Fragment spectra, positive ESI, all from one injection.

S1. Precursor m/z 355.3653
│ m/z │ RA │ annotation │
│ 339.344 │ 22 │  │
│ 338.342 │ 100 │ C22H44NO+ │
│ 322.317 │ 5 │  │
│ 321.314 │ 18 │  │
│ 303.304 │ 9 │  │
│ 97.102 │ 5 │ C7H13+ │
-> Ion formula probably C22H47N2O+. Another ion of the same compound would help confirm this. Confidence 0.58. tR 12.1 min.

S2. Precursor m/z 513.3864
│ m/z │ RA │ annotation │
│ 495.366 │ 17 │  │
│ 383.244 │ 5 │ C21H35O6+ │
│ 367.254 │ 4 │ C20H35N2O4+ │
│ 365.232 │ 8 │  │
│ 295.167 │ 5 │  │
│ 293.173 │ 5 │ C12H25N2O6+ │
│ 283.185 │ 4 │ C11H27N2O6+ │
│ 254.110 │ 16 │  │
│ 253.105 │ 100 │ C13H17O5+ │
│ 235.095 │ 14 │ C13H15O4+ │
-> Ion formula probably C28H53N2O6+. Another ion of the same compound would help confirm this. Confidence 0.55. tR 12.1 min.

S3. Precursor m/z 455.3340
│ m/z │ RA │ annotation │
│ 441.372 │ 9 │  │
│ 423.360 │ 8 │  │
│ 284.193 │ 8 │  │
│ 283.190 │ 49 │ C16H27O4+ │
│ 247.206 │ 5 │ C17H27O+ │
│ 172.068 │ 7 │  │
│ 171.065 │ 63 │ C8H11O4+ │
│ 154.058 │ 8 │  │
│ 153.055 │ 100 │ C8H9O3+ │
-> Ion formula probably C26H47O6+. Another ion of the same compound would help confirm this. Confidence 0.66. tR 12.1 min.

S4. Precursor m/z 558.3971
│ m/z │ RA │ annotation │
│ 369.228 │ 13 │ C20H33O6+ │
│ 367.266 │ 5 │ C18H39O7+ │
│ 258.104 │ 5 │  │
│ 257.102 │ 34 │ C12H17O6+ │
│ 255.144 │ 4 │ C10H23O7+ │
│ 254.138 │ 6 │ C13H20NO4+ │
│ 239.092 │ 7 │ C12H15O5+ │
│ 237.132 │ 12 │ C10H21O6+ │
│ 236.128 │ 20 │ C13H18NO3+ │
│ 215.091 │ 8 │ C10H15O5+ │
│ 198.084 │ 12 │  │
│ 197.081 │ 100 │ C10H13O4+ │
│ 179.070 │ 12 │ C10H11O3+ │
│ 151.076 │ 7 │ C9H11O2+ │
-> Ion formula probably C30H56NO8+. Confidence 0.68. tR 12.1 min.

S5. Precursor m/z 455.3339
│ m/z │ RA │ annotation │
│ 441.372 │ 30 │  │
│ 439.354 │ 17 │  │
│ 423.364 │ 27 │  │
│ 421.343 │ 9 │  │
│ 405.351 │ 6 │  │
│ 284.194 │ 9 │  │
│ 283.190 │ 52 │ C16H27O4+ │
│ 259.207 │ 9 │  │
│ 247.204 │ 15 │ C17H27O+ │
│ 191.181 │ 6 │ C14H23+ │
│ 171.063 │ 74 │ C8H11O4+ │
│ 154.056 │ 10 │  │
│ 153.055 │ 100 │ C8H9O3+ │
│ 109.102 │ 7 │ C8H13+ │
-> Ion formula probably C26H47O6+. Another ion of the same compound would help confirm this. Confidence 0.70. tR 12.1 min.

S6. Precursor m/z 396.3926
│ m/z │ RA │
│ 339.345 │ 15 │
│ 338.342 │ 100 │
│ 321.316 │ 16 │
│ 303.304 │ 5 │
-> Candidate ion formulas, none certain: C24H50N3O+ (89% of fragment height). tR 12.1 min.

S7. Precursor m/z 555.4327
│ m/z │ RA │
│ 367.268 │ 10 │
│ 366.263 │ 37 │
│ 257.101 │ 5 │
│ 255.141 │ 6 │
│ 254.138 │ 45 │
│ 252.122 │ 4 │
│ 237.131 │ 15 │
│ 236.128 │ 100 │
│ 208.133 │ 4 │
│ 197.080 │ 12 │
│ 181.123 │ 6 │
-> Candidate ion formulas, none certain: C31H59N2O6+ (92% of fragment height). tR 12.1 min.

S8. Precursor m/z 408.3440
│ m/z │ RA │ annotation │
│ 336.261 │ 6 │  │
│ 335.258 │ 26 │ C21H35O3+ │
│ 279.195 │ 5 │ C17H27O3+ │
│ 223.132 │ 11 │ C13H19O3+ │
│ 168.073 │ 10 │  │
│ 167.070 │ 100 │ C9H11O3+ │
│ 149.060 │ 33 │ C9H9O2+ │
│ 113.132 │ 4 │ C8H17+ │
│ 107.050 │ 17 │ C7H7O+ │
-> [M+NH4]+ of C25H42O3; probably Octyl-3,5-di-tert-butyl-4-hydroxyhydrocinnamate, CCCCCCCCOC(=O)CCc1cc(C(C)(C)C)c(O)c(C(C)(C)C)c1 or a near isomer. Confidence 0.80. tR 12.1 min.
Candidates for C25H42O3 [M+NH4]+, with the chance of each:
Octyl-3,5-di-tert-butyl-4-hydroxyhydrocinnamate, CCCCCCCCOC(=O)CCc1cc(C(C)(C)C)c(O)c(C(C)(C)C)c1: 0.31
2-ethylhexyl 3-(3,5-ditert-butyl-4-hydroxyphenyl)propanoate, CCCCC(CC)COC(=O)CCc1cc(C(C)(C)C)c(O)c(C(C)(C)C)c1: 0.09
CC(C)CCCCCOC(=O)CCc1cc(C(C)(C)C)c(O)c(C(C)(C)C)c1: 0.03
something else: 0.57

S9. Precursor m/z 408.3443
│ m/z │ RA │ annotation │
│ 336.261 │ 7 │  │
│ 335.257 │ 27 │ C21H35O3+ │
│ 279.194 │ 6 │ C17H27O3+ │
│ 223.132 │ 11 │ C13H19O3+ │
│ 168.073 │ 10 │  │
│ 167.070 │ 100 │ C9H11O3+ │
│ 149.060 │ 33 │ C9H9O2+ │
│ 113.132 │ 5 │ C8H17+ │
│ 107.050 │ 15 │ C7H7O+ │
-> [M+NH4]+ of C25H42O3; probably Octyl-3,5-di-tert-butyl-4-hydroxyhydrocinnamate, CCCCCCCCOC(=O)CCc1cc(C(C)(C)C)c(O)c(C(C)(C)C)c1 or a near isomer. Confidence 0.80. tR 12.2 min.
Candidates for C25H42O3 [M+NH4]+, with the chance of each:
Octyl-3,5-di-tert-butyl-4-hydroxyhydrocinnamate, CCCCCCCCOC(=O)CCc1cc(C(C)(C)C)c(O)c(C(C)(C)C)c1: 0.31
2-ethylhexyl 3-(3,5-ditert-butyl-4-hydroxyphenyl)propanoate, CCCCC(CC)COC(=O)CCc1cc(C(C)(C)C)c(O)c(C(C)(C)C)c1: 0.09
CC(C)CCCCCOC(=O)CCc1cc(C(C)(C)C)c(O)c(C(C)(C)C)c1: 0.03
something else: 0.57

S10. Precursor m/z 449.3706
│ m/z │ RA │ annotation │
│ 336.260 │ 8 │  │
│ 335.259 │ 33 │ C21H35O3+ │
│ 279.198 │ 5 │ C17H27O3+ │
│ 223.129 │ 15 │  │
│ 168.076 │ 7 │  │
│ 167.070 │ 100 │ C9H11O3+ │
│ 149.059 │ 29 │ C9H9O2+ │
│ 113.136 │ 6 │  │
│ 107.050 │ 15 │ C7H7O+ │
-> Ion formula probably C27H49N2O3+. Another ion of the same compound would help confirm this. Confidence 0.85. tR 12.2 min.

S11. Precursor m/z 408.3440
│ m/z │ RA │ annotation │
│ 336.259 │ 6 │  │
│ 335.258 │ 23 │ C21H35O3+ │
│ 279.194 │ 6 │ C17H27O3+ │
│ 223.132 │ 12 │ C13H19O3+ │
│ 168.073 │ 11 │  │
│ 167.070 │ 100 │ C9H11O3+ │
│ 149.060 │ 33 │ C9H9O2+ │
│ 113.133 │ 5 │ C8H17+ │
│ 107.050 │ 17 │ C7H7O+ │
-> [M+NH4]+ of C25H42O3; probably Octyl-3,5-di-tert-butyl-4-hydroxyhydrocinnamate, CCCCCCCCOC(=O)CCc1cc(C(C)(C)C)c(O)c(C(C)(C)C)c1 or a near isomer. Confidence 0.80. tR 12.2 min.
Candidates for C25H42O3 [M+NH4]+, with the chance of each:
Octyl-3,5-di-tert-butyl-4-hydroxyhydrocinnamate, CCCCCCCCOC(=O)CCc1cc(C(C)(C)C)c(O)c(C(C)(C)C)c1: 0.31
2-ethylhexyl 3-(3,5-ditert-butyl-4-hydroxyphenyl)propanoate, CCCCC(CC)COC(=O)CCc1cc(C(C)(C)C)c(O)c(C(C)(C)C)c1: 0.09
CC(C)CCCCCOC(=O)CCc1cc(C(C)(C)C)c(O)c(C(C)(C)C)c1: 0.03
something else: 0.57

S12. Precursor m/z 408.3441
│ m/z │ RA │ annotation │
│ 347.291 │ 7 │ C23H39O2+ │
│ 336.258 │ 6 │  │
│ 335.257 │ 27 │ C21H35O3+ │
│ 279.193 │ 5 │ C17H27O3+ │
│ 223.132 │ 12 │ C13H19O3+ │
│ 168.074 │ 9 │  │
│ 167.070 │ 100 │ C9H11O3+ │
│ 149.059 │ 29 │ C9H9O2+ │
│ 113.133 │ 6 │ C8H17+ │
│ 107.050 │ 16 │ C7H7O+ │
-> [M+NH4]+ of C25H42O3; probably Octyl-3,5-di-tert-butyl-4-hydroxyhydrocinnamate, CCCCCCCCOC(=O)CCc1cc(C(C)(C)C)c(O)c(C(C)(C)C)c1 or a near isomer. Confidence 0.80. tR 12.2 min.
Candidates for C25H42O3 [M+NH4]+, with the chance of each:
Octyl-3,5-di-tert-butyl-4-hydroxyhydrocinnamate, CCCCCCCCOC(=O)CCc1cc(C(C)(C)C)c(O)c(C(C)(C)C)c1: 0.31
2-ethylhexyl 3-(3,5-ditert-butyl-4-hydroxyphenyl)propanoate, CCCCC(CC)COC(=O)CCc1cc(C(C)(C)C)c(O)c(C(C)(C)C)c1: 0.09
CC(C)CCCCCOC(=O)CCc1cc(C(C)(C)C)c(O)c(C(C)(C)C)c1: 0.03
something else: 0.57

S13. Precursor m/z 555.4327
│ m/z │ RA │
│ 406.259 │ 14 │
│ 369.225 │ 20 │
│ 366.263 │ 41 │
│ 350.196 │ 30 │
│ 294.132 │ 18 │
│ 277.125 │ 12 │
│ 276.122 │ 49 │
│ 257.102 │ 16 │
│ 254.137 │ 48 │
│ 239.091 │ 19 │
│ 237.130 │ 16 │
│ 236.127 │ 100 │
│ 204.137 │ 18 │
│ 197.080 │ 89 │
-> Candidate ion formulas, none certain: C31H59N2O6+ (90% of fragment height). tR 12.2 min.

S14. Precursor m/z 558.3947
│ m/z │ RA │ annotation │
│ 369.227 │ 26 │ C20H33O6+ │
│ 309.205 │ 12 │ C18H29O4+ │
│ 257.101 │ 22 │ C12H17O6+ │
│ 239.090 │ 19 │ C12H15O5+ │
│ 225.074 │ 6 │ C11H13O5+ │
│ 199.094 │ 7 │ C10H15O4+ │
│ 198.083 │ 13 │  │
│ 197.080 │ 100 │ C10H13O4+ │
│ 179.071 │ 8 │ C10H11O3+ │
-> Ion formula probably C30H56NO8+. Confidence 0.68. tR 12.2 min.

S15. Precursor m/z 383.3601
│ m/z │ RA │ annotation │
│ 381.333 │ 17 │  │
│ 325.308 │ 100 │ C21H41O2+ │
│ 307.298 │ 37 │ C21H39O+ │
│ 289.292 │ 17 │  │
│ 269.245 │ 15 │ C17H33O2+ │
│ 255.227 │ 27 │  │
│ 254.210 │ 18 │ C15H28NO2+ │
│ 213.182 │ 33 │ C13H25O2+ │
│ 212.124 │ 16 │  │
│ 191.178 │ 15 │ C14H23+ │
│ 185.153 │ 30 │ C11H21O2+ │
│ 167.145 │ 17 │  │
│ 153.125 │ 20 │ C10H17O+ │
│ 113.133 │ 16 │ C8H17+ │
-> Ion formula probably C23H47N2O2+. Another ion of the same compound would help confirm this. Confidence 0.89. tR 12.3 min.

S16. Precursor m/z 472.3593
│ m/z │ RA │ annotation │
│ 413.264 │ 8 │  │
│ 395.314 │ 7 │ C24H43O4+ │
│ 283.188 │ 15 │ C16H27O4+ │
│ 213.075 │ 12 │ C10H13O5+ │
│ 189.075 │ 4 │ C8H13O5+ │
│ 181.048 │ 6 │ C9H9O4+ │
│ 173.078 │ 5 │ C8H13O4+ │
│ 172.067 │ 10 │  │
│ 171.065 │ 100 │ C8H11O4+ │
│ 155.070 │ 5 │ C8H11O3+ │
│ 153.054 │ 18 │ C8H9O3+ │
-> Ion formula probably C26H50NO6+. Confidence 0.69. tR 12.3 min.

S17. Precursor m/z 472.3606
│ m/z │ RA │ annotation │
│ 395.315 │ 9 │ C24H43O4+ │
│ 284.192 │ 4 │  │
│ 283.190 │ 19 │ C16H27O4+ │
│ 189.075 │ 5 │ C8H13O5+ │
│ 172.068 │ 11 │  │
│ 171.065 │ 100 │ C8H11O4+ │
│ 153.054 │ 22 │ C8H9O3+ │
-> Ion formula probably C26H50NO6+. Confidence 0.69. tR 12.3 min.

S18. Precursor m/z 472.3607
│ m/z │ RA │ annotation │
│ 395.315 │ 7 │ C24H43O4+ │
│ 283.190 │ 15 │ C16H27O4+ │
│ 172.068 │ 8 │  │
│ 171.066 │ 100 │ C8H11O4+ │
│ 153.054 │ 18 │ C8H9O3+ │
-> Ion formula probably C26H50NO6+. Confidence 0.69. tR 12.3 min.

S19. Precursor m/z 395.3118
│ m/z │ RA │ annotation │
│ 338.338 │ 29 │  │
│ 303.304 │ 5 │ C22H39+ │
│ 189.077 │ 5 │  │
│ 172.068 │ 11 │  │
│ 171.064 │ 100 │ C8H11O4+ │
│ 154.061 │ 5 │  │
│ 153.054 │ 52 │ C8H9O3+ │
│ 135.041 │ 5 │  │
│ 125.057 │ 6 │  │
│ 109.102 │ 19 │ C8H13+ │
-> Ion C24H43O4+, likely [M+H]+ of C24H42O4; structure open. Confidence 0.79. tR 12.4 min.
Candidates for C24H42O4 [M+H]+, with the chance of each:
bis(2-ethylhexyl) cyclohex-4-ene-1,2-dicarboxylate, CCCCC(CC)COC(=O)C1CC=CCC1C(=O)OCC(CC)CCCC: 0.18
dioctyl cyclohex-4-ene-1,2-dicarboxylate, CCCCCCCCOC(=O)C1CC=CCC1C(=O)OCCCCCCCC: 0.03
something else: 0.79

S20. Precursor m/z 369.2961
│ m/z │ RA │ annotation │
│ 145.049 │ 29 │ C6H9O4+ │
│ 129.054 │ 11 │ C6H9O3+ │
│ 127.039 │ 100 │ C6H7O3+ │
│ 99.045 │ 26 │ C5H7O2+ │
-> Ion C22H41O4+, likely [M+H]+ of C22H40O4; structure open. Confidence 0.74. tR 12.4 min.

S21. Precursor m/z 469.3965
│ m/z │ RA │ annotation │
│ 453.377 │ 6 │  │
│ 452.372 │ 19 │ C27H50NO4+ │
│ 341.249 │ 5 │  │
│ 340.246 │ 21 │ C19H34NO4+ │
│ 323.240 │ 5 │  │
│ 322.236 │ 22 │  │
│ 229.125 │ 12 │  │
│ 228.122 │ 100 │ C11H18NO4+ │
│ 211.115 │ 13 │  │
│ 210.112 │ 98 │ C11H16NO3+ │
│ 182.116 │ 8 │ C10H16NO2+ │
│ 171.064 │ 10 │ C8H11O4+ │
│ 136.111 │ 5 │ C9H14N+ │
│ 113.133 │ 7 │ C8H17+ │
-> Ion C27H53N2O4+, likely [M+NH4]+ of C27H49NO4; structure open. A better scan would help confirm this. Confidence 0.70. tR 12.5 min.

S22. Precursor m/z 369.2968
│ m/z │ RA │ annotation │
│ 257.173 │ 5 │ C14H25O4+ │
│ 145.050 │ 25 │ C6H9O4+ │
│ 128.042 │ 7 │  │
│ 127.039 │ 100 │ C6H7O3+ │
│ 99.045 │ 19 │ C5H7O2+ │
-> Ion C22H41O4+, likely [M+H]+ of C22H40O4; structure open. Confidence 0.74. tR 12.6 min.

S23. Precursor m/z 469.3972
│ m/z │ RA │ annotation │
│ 453.374 │ 5 │  │
│ 452.373 │ 18 │ C27H50NO4+ │
│ 341.250 │ 5 │  │
│ 340.247 │ 20 │ C19H34NO4+ │
│ 323.239 │ 4 │  │
│ 322.235 │ 21 │  │
│ 229.126 │ 14 │  │
│ 228.122 │ 100 │ C11H18NO4+ │
│ 211.115 │ 13 │  │
│ 210.112 │ 95 │ C11H16NO3+ │
│ 182.118 │ 8 │ C10H16NO2+ │
│ 164.107 │ 4 │ C10H14NO+ │
│ 136.112 │ 5 │ C9H14N+ │
│ 113.132 │ 7 │ C8H17+ │
-> Ion C27H53N2O4+, likely [M+NH4]+ of C27H49NO4; structure open. Confidence 0.75. tR 12.6 min.

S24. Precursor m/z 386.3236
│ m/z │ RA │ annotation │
│ 369.299 │ 5 │ C22H41O4+ │
│ 257.174 │ 11 │ C14H25O4+ │
│ 145.050 │ 30 │ C6H9O4+ │
│ 128.042 │ 6 │  │
│ 127.040 │ 100 │ C6H7O3+ │
│ 113.133 │ 4 │ C8H17+ │
│ 99.045 │ 9 │ C5H7O2+ │
-> Ion C22H44NO4+, likely [M+NH4]+ of C22H40O4; structure open. A better scan would help confirm this. Confidence 0.89. tR 12.6 min.

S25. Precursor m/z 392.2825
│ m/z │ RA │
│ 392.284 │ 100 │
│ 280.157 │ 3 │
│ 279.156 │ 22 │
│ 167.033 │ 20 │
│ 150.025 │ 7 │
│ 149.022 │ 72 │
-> Candidate ion formulas, none certain: C23H38NO4+ (80% of fragment height). tR 12.6 min.

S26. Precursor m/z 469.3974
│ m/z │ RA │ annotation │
│ 453.376 │ 5 │  │
│ 452.374 │ 19 │ C27H50NO4+ │
│ 340.247 │ 19 │ C19H34NO4+ │
│ 322.236 │ 18 │  │
│ 229.125 │ 13 │  │
│ 228.122 │ 100 │ C11H18NO4+ │
│ 226.106 │ 13 │ C11H16NO4+ │
│ 211.115 │ 13 │  │
│ 210.111 │ 96 │ C11H16NO3+ │
│ 208.095 │ 18 │ C11H14NO3+ │
│ 182.115 │ 6 │ C10H16NO2+ │
│ 171.064 │ 16 │ C8H11O4+ │
│ 136.111 │ 5 │ C9H14N+ │
│ 113.132 │ 10 │ C8H17+ │
-> Ion formula probably C27H53N2O4+. A better scan would help confirm this. Confidence 0.73. tR 12.7 min.

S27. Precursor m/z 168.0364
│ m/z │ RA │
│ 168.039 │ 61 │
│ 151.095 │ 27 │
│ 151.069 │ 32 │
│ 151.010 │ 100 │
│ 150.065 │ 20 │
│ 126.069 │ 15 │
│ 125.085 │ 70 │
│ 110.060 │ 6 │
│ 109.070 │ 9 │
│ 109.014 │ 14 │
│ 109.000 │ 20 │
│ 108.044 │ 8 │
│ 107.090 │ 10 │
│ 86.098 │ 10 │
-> Neutral losses: NH3 to 151.010. tR 12.7 min.

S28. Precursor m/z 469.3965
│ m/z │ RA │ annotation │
│ 452.373 │ 22 │ C27H50NO4+ │
│ 340.245 │ 20 │ C19H34NO4+ │
│ 338.233 │ 8 │  │
│ 322.237 │ 20 │  │
│ 283.189 │ 9 │ C16H27O4+ │
│ 229.125 │ 13 │  │
│ 228.122 │ 100 │ C11H18NO4+ │
│ 226.107 │ 27 │ C11H16NO4+ │
│ 211.113 │ 10 │  │
│ 210.111 │ 88 │ C11H16NO3+ │
│ 209.099 │ 7 │  │
│ 208.095 │ 42 │ C11H14NO3+ │
│ 171.064 │ 64 │ C8H11O4+ │
│ 113.132 │ 10 │ C8H17+ │
-> Ion formula probably C27H53N2O4+. A better scan would help confirm this. Confidence 0.70. tR 12.7 min.

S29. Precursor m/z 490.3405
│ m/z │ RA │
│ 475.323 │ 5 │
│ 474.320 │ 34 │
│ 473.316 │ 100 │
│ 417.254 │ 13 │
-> Neutral losses: NH3 to 473.316. Candidate ion formulas, none certain: C31H44N3O2+ (100% of fragment height). tR 12.7 min.

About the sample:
Source given for the study: eudicotyledons
Acquired on: Maxis II q-TOF
Preparation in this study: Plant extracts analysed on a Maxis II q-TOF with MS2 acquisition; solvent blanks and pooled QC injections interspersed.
Material: stem
Title: Various plant parts
Tags: Euphorbia, LC-MS
